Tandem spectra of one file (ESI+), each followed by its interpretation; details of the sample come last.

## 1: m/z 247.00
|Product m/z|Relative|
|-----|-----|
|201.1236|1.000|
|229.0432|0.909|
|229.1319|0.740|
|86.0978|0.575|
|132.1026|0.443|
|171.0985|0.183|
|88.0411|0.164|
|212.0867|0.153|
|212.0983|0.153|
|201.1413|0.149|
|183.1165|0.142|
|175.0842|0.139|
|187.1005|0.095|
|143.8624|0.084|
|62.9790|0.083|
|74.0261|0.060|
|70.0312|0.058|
Likely inorganic or metal-containing ion. A better scan would help confirm this. Elutes at 3.4 min.

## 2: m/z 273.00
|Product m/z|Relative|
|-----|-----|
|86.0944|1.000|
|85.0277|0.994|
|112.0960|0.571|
Likely inorganic or metal-containing ion. A better scan would help confirm this. Elutes at 3.4 min.

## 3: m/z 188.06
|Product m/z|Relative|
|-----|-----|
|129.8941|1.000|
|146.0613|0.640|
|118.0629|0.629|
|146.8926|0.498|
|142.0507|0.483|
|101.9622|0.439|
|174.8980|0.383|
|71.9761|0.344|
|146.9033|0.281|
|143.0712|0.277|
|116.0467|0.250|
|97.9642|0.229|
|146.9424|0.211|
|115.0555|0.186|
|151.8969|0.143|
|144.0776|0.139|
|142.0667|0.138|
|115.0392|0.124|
Likely inorganic or metal-containing ion. A better scan would help confirm this. Elutes at 3.4 min.

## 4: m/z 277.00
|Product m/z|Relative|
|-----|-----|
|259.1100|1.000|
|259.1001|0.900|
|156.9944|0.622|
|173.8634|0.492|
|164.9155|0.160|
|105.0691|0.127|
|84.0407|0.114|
Likely inorganic or metal-containing ion. A better scan would help confirm this. Elutes at 3.4 min.

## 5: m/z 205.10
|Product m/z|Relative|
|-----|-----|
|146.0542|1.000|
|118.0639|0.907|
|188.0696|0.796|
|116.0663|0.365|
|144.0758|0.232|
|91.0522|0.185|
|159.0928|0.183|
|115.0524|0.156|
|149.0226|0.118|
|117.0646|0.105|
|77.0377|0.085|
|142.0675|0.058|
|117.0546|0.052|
Likely inorganic or metal-containing ion. A better scan would help confirm this. The spectrum may be mixed. Elutes at 3.4 min.

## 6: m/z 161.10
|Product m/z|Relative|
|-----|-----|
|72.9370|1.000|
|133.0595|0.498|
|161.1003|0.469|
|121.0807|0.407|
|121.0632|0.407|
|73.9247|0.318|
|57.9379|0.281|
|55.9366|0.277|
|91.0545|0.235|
Likely inorganic or metal-containing ion. A better scan would help confirm this. The spectrum may be mixed. Elutes at 3.4 min.

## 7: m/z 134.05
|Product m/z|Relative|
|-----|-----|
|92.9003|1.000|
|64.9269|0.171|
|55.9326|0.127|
Likely inorganic or metal-containing ion. Elutes at 3.4 min.

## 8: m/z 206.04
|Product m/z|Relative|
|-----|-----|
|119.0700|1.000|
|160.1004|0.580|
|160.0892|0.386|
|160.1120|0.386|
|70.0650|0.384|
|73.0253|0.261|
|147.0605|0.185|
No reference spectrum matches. No confident formula. Elutes at 3.4 min.

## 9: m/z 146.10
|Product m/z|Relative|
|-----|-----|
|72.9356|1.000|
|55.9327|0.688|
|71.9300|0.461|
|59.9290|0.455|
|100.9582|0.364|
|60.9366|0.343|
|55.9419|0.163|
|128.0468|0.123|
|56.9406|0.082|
Likely inorganic or metal-containing ion. Elutes at 3.4 min.

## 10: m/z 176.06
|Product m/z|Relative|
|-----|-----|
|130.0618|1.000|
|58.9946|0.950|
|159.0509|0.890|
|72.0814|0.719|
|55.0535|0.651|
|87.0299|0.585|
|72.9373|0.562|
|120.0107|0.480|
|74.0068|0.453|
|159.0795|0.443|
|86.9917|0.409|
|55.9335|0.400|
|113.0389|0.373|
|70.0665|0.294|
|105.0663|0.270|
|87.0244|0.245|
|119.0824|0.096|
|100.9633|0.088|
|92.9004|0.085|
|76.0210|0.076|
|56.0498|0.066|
Likely inorganic or metal-containing ion. A better scan would help confirm this. Elutes at 3.4 min.

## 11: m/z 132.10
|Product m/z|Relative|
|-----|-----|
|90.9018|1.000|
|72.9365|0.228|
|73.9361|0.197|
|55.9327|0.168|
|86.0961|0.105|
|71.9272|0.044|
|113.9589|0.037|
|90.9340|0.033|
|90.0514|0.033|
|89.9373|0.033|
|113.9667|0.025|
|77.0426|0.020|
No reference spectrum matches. No confident formula. Small ions: 86.0961 C5H12N+. The spectrum may be mixed. Elutes at 3.4 min.

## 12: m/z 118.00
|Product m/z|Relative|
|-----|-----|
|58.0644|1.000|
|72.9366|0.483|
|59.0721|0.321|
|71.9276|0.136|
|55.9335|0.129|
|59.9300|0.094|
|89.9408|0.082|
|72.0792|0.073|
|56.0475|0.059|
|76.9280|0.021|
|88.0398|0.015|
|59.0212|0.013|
Likely inorganic or metal-containing ion. Elutes at 3.4 min.

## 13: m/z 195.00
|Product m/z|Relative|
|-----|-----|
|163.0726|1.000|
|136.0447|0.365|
Likely inorganic or metal-containing ion. A better scan would help confirm this. Elutes at 3.4 min.

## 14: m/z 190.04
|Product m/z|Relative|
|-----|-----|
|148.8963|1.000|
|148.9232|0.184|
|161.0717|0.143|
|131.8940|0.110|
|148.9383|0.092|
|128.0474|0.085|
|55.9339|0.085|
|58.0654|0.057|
Likely inorganic or metal-containing ion. A better scan would help confirm this. Elutes at 3.4 min.

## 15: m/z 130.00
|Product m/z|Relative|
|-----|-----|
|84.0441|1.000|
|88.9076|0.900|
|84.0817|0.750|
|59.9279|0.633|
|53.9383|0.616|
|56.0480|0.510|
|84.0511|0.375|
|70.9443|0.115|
Likely inorganic or metal-containing ion. A better scan would help confirm this. Elutes at 3.4 min.

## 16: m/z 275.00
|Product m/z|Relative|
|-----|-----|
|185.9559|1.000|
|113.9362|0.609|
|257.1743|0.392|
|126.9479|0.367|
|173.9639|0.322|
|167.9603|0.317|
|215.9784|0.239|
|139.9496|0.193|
Likely inorganic or metal-containing ion. A better scan would help confirm this. Elutes at 3.4 min.

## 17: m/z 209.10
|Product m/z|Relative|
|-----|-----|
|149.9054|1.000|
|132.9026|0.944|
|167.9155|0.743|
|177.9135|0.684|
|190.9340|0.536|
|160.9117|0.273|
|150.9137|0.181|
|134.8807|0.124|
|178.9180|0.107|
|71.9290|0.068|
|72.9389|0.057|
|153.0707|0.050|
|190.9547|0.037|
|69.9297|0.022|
Likely inorganic or metal-containing ion. Elutes at 3.4 min.

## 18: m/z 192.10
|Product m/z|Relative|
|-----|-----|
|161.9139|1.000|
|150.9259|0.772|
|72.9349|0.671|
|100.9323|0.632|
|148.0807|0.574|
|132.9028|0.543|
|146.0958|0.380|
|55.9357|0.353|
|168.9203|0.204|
Likely inorganic or metal-containing ion. A better scan would help confirm this. Elutes at 3.4 min.

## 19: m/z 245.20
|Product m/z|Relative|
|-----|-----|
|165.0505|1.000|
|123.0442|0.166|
Likely inorganic or metal-containing ion. A better scan would help confirm this. Elutes at 3.4 min.

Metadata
Sample origin: Mus musculus
Instrument: ABI Sciex 5600 TripleTOF
Preparation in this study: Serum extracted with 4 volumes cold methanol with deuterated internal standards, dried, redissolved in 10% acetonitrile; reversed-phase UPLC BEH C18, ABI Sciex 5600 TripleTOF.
Treatment: none (chow diet)
Genotype: wild type
Material: serum
This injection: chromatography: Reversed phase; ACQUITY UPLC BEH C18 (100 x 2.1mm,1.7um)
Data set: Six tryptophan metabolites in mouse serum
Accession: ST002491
